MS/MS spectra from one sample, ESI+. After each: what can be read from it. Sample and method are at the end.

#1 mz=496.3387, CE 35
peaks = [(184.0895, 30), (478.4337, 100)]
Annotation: Tentative composition C24H51NO7P+. This scan alone may not settle the call. Some main peaks are unassigned, so the spectrum may be mixed. Retention time: 5376 s.

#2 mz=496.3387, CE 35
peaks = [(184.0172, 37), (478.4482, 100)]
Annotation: Tentative composition C24H51NO7P+. This scan alone may not settle the call. Some main peaks are unassigned, so the spectrum may be mixed. Retention time: 5378 s.

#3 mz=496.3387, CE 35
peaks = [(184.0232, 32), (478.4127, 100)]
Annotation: Tentative composition C24H51NO7P+. This scan alone may not settle the call. Some main peaks are unassigned, so the spectrum may be mixed. Retention time: 5383 s.

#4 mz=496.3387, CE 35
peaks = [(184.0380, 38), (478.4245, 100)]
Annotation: Tentative composition C24H51NO7P+. This scan alone may not settle the call. Some main peaks are unassigned, so the spectrum may be mixed. Retention time: 5384 s.

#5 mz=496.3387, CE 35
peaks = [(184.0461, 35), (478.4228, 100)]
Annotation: Tentative composition C24H51NO7P+. This scan alone may not settle the call. Some main peaks are unassigned, so the spectrum may be mixed. Retention time: 5386 s.

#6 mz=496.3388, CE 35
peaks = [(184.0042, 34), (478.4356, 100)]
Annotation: Tentative composition C24H51NO7P+. This scan alone may not settle the call. Some main peaks are unassigned, so the spectrum may be mixed. Retention time: 5391 s.

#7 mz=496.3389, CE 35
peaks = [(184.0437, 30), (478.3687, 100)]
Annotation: Tentative composition C24H51NO7P+. This scan alone may not settle the call. Some main peaks are unassigned, so the spectrum may be mixed. Retention time: 5395 s.

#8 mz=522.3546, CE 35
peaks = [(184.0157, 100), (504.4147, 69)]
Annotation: Tentative composition C26H53NO7P+. Class: Glycerophospholipids. This scan alone may not settle the call. (p = 0.83). Retention time: 5397 s.
Peak assignments: 184.0157 C7H7NO3P+

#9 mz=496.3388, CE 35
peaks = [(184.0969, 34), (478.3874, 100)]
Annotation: Tentative composition C24H51NO7P+. This scan alone may not settle the call. Some main peaks are unassigned, so the spectrum may be mixed. Retention time: 5398 s.

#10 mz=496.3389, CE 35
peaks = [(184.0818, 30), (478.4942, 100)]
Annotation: Tentative composition C24H51NO7P+. This scan alone may not settle the call. Some main peaks are unassigned, so the spectrum may be mixed. Retention time: 5400 s.

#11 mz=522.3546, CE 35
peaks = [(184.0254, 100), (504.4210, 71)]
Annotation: Tentative composition C26H53NO7P+. This scan alone may not settle the call. Retention time: 5400 s.

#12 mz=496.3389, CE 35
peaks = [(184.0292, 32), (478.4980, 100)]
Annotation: Tentative composition C24H51NO7P+. This scan alone may not settle the call. Some main peaks are unassigned, so the spectrum may be mixed. Retention time: 5402 s.

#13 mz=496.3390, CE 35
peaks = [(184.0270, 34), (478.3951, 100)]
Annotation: Tentative composition C24H51NO7P+. This scan alone may not settle the call. Some main peaks are unassigned, so the spectrum may be mixed. Retention time: 5404 s.

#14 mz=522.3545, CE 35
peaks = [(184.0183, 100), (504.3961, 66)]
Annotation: Tentative composition C26H53NO7P+. This scan alone may not settle the call. Some main peaks are unassigned, so the spectrum may be mixed. Retention time: 5404 s.

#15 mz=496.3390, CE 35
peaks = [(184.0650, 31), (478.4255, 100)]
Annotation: Tentative composition C24H51NO7P+. This scan alone may not settle the call. Some main peaks are unassigned, so the spectrum may be mixed. Retention time: 5405 s.

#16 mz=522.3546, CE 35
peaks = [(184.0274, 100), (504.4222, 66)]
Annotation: Tentative composition C26H53NO7P+. This scan alone may not settle the call. Retention time: 5406 s.

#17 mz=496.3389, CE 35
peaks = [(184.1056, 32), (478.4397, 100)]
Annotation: Tentative composition C24H51NO7P+. This scan alone may not settle the call. Some main peaks are unassigned, so the spectrum may be mixed. Retention time: 5407 s.

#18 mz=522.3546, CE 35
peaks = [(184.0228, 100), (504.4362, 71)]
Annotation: Tentative composition C26H53NO7P+. This scan alone may not settle the call. Retention time: 5407 s.

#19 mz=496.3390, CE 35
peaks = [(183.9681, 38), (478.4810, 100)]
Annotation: Tentative composition C24H51NO7P+. This scan alone may not settle the call. Some main peaks are unassigned, so the spectrum may be mixed. Retention time: 5409 s.

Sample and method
Listed for the study as a whole: Petroselinum crispum, blank sample
Mass spectrometer: LTQ-FT (Thermo Fisher Scientific)
Sample metadata: organism: Petroselinum crispum; tissue: shoot; treatment: cultivation shelf grown, 34S labeled
Title: LC-MS analysis of parsley
Accession: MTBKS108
